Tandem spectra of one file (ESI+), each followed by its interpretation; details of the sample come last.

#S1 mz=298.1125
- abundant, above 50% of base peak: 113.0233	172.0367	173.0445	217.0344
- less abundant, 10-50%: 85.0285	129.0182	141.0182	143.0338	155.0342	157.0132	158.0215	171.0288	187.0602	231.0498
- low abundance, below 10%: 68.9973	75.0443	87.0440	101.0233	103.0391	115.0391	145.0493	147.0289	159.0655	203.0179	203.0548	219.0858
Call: Ion formula probably C10H20NO9+. Confidence 0.63. RT = 1.1 min.
Peak formulas, by exact mass: 68.9973: C3HO2+; 75.0443: C3H7O2+; 85.0285: C4H5O2+; 87.0440: C4H7O2+; 101.0233: C4H5O3+; 113.0233: C5H5O3+; 115.0391: C5H7O3+; 129.0182: C5H5O4+; 141.0182: C6H5O4+; 143.0338: C6H7O4+; 145.0493: C6H9O4+; 155.0342: C7H7O4+; 157.0132: C6H5O5+; 158.0215: C6H6O5+•; 159.0655: C7H11O4+; 171.0288: C7H7O5+; 172.0367: C7H8O5+•; 173.0445: C7H9O5+; 187.0602: C8H11O5+; 203.0548: C8H11O6+ (loss of C2H9NO3); 217.0344: C8H9O7+ (loss of C2H11NO2); 219.0858: C9H15O6+ (loss of CH5NO3); 231.0498: C9H11O7+ (loss of CH9NO2)

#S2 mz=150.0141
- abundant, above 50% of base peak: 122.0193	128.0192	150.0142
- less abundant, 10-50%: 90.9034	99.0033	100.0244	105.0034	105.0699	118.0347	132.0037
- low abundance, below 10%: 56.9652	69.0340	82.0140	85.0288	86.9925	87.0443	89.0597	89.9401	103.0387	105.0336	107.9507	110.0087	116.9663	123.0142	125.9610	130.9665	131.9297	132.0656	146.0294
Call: Losses from the precursor: H2O to 132.0037, CO to 122.0193. RT = 1.1 min

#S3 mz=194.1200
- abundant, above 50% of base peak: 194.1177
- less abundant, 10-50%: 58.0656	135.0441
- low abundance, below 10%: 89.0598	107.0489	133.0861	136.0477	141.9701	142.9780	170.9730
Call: Ion C11H16NO2+, likely [M+H]+ of C11H15NO2; structure open. Confidence 0.84. RT = 1.2 min.
Peak formulas, by exact mass: 58.0656: C3H8N+; 107.0489: C7H7O+ (loss of C4H9NO); 135.0441: C8H7O2+ (loss of C3H9N); 194.1177: precursor
Chance of each structure for C11H15NO2 [M+H]+: Butyl 4-aminobenzoate, CCCCOC(=O)c1ccc(N)cc1 20%; pentyl pyridine-4-carboxylate, CCCCCOC(=O)c1ccncc1 4%; not listed 76%

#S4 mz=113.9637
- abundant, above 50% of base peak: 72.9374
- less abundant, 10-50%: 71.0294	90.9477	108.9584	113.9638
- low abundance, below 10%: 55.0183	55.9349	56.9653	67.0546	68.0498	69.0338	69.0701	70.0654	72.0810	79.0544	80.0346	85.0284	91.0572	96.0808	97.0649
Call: Likely iron adduct ion: FeC2H4NO+. Confidence 0.97. RT = 1.2 min

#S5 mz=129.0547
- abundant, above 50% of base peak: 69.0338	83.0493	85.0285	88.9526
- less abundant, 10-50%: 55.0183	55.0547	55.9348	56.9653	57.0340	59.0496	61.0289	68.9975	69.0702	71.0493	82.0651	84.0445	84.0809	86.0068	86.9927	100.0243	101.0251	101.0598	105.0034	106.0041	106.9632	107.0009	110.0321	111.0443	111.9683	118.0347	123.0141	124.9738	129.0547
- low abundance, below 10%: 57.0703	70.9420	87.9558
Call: Losses from the precursor: CO to 101.0598, CH2O2 to 83.0493, C2H4O2 to 69.0338, C2H2O3 to 55.0547. By mass alone: 111.0443 C6H7O2+, 101.0598 C5H9O2+, 85.0285 C4H5O2+, 84.0445 C4H6NO+, 83.0493 C5H7O+, 71.0493 C4H7O+, 69.0702 C5H9+, 69.0338 C4H5O+, 61.0289 C2H5O2+, 59.0496 C3H7O+, 57.0703 C4H9+, 57.0340 C3H5O+, 55.0547 C4H7+, 55.0183 C3H3O+. RT = 1.2 min

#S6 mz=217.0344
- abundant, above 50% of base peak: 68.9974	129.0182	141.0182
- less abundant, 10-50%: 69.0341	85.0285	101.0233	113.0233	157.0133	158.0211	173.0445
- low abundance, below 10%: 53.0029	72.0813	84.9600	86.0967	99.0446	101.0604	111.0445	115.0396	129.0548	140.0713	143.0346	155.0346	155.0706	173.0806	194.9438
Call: Ion formula probably C8H9O7+. Confidence 0.51. RT = 1.3 min.
Peak formulas, by exact mass: 68.9974: C3HO2+; 69.0341: C4H5O+; 85.0285: C4H5O2+; 99.0446: C5H7O2+; 101.0233: C4H5O3+; 111.0445: C6H7O2+; 113.0233: C5H5O3+; 115.0396: C5H7O3+; 129.0182: C5H5O4+ (loss of C3H4O3); 141.0182: C6H5O4+ (loss of C2H4O3); 143.0346: C6H7O4+ (loss of C2H2O3); 155.0346: C7H7O4+ (loss of CH2O3); 157.0133: C6H5O5+ (loss of C2H4O2); 158.0211: C6H6O5+•; 173.0445: C7H9O5+ (loss of CO2)

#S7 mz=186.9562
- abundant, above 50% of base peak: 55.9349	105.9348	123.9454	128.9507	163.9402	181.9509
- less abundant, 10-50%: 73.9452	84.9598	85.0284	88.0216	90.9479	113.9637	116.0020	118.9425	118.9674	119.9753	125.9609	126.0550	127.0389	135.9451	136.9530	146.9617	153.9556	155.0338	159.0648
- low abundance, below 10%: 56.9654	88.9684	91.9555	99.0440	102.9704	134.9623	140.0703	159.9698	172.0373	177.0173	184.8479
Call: Likely inorganic or metal-containing ion. Confidence 0.80. RT = 1.3 min

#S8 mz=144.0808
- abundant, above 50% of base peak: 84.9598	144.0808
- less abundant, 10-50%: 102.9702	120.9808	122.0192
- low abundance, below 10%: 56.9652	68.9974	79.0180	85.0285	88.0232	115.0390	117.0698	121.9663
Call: Ion formula probably C10H10N+. Some main peaks are unassigned, so the spectrum may be mixed. RT = 1.3 min

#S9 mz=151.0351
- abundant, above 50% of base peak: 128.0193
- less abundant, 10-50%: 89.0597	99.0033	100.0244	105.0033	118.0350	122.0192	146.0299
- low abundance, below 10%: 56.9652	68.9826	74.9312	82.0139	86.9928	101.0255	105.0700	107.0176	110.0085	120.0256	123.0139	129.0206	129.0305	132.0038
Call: Likely magnesium adduct ion: MgC5H7N2O2+. Confidence 0.79. RT = 1.3 min

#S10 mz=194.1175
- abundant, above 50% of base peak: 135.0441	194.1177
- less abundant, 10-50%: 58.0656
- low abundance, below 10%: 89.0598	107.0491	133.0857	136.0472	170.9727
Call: Ion C11H16NO2+, likely [M]+ of C11H16NO2; structure open. Confidence 0.87. RT = 1.3 min.
Peak formulas, by exact mass: 58.0656: C3H8N+; 107.0491: C7H7O+ (loss of C4H9NO); 135.0441: C8H7O2+ (loss of C3H9N); 194.1177: precursor
Chance of each structure for C11H16NO2 [M]+: (4-carboxyphenyl)methyl-trimethylazanium, C[N+](C)(C)Cc1ccc(C(=O)O)cc1 57%; (3-carboxyphenyl)methyl-trimethylazanium, C[N+](C)(C)Cc1cccc(C(=O)O)c1 6%; not listed 37%

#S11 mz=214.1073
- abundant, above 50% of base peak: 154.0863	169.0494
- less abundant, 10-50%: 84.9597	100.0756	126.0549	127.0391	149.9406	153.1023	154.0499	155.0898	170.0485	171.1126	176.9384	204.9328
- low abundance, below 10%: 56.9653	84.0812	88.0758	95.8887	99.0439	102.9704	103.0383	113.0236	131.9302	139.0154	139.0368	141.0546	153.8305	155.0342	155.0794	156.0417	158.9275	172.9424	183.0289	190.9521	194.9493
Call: Ion formula probably C10H16NO4+. Confidence 0.83. RT = 1.3 min.
Peak formulas, by exact mass: 88.0758: C4H10NO+; 99.0439: C5H7O2+; 100.0756: C5H10NO+; 113.0236: C5H5O3+; 126.0549: C6H8NO2+ (loss of C4H8O2); 127.0391: C6H7O3+ (loss of C4H9NO); 141.0546: C7H9O3+ (loss of C3H7NO); 154.0499: C7H8NO3+ (loss of C3H8O); 154.0863: C8H12NO2+ (loss of C2H4O2); 155.0342: C7H7O4+ (loss of C3H9N); 169.0494: C8H9O4+ (loss of C2H7N)

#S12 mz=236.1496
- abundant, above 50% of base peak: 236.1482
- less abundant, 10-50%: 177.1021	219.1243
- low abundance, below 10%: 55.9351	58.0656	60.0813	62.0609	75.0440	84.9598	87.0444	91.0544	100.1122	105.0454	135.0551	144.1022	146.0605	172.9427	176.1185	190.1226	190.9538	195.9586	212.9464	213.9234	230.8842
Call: Losses from the precursor: NH3 to 219.1243. By mass alone: 144.1022 C7H14NO2+, 100.1122 C6H14N+, 87.0444 C4H7O2+, 75.0440 C3H7O2+, 62.0609 C2H8NO+, 60.0813 C3H10N+, 58.0656 C3H8N+. RT = 1.3 min

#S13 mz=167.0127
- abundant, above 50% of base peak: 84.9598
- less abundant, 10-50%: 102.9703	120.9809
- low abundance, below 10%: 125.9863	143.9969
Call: Likely inorganic or metal-containing ion. Confidence 0.80. RT = 1.3 min

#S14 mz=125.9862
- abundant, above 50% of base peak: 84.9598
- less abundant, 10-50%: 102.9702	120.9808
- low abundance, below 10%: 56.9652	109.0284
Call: Likely calcium adduct ion: CaC3H4NO2+. Confidence 0.65. RT = 1.4 min

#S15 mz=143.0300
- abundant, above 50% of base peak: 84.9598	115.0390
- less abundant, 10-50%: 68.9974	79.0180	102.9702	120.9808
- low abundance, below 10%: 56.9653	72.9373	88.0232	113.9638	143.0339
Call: Unassigned. RT = 1.4 min

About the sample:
Source given for the study: environmental samples
Mass spectrometer: Q Exactive
Preparation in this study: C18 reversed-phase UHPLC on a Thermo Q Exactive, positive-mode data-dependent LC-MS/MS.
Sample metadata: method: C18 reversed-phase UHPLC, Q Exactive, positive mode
Data set: EMP 500 Metabolomics
Tags: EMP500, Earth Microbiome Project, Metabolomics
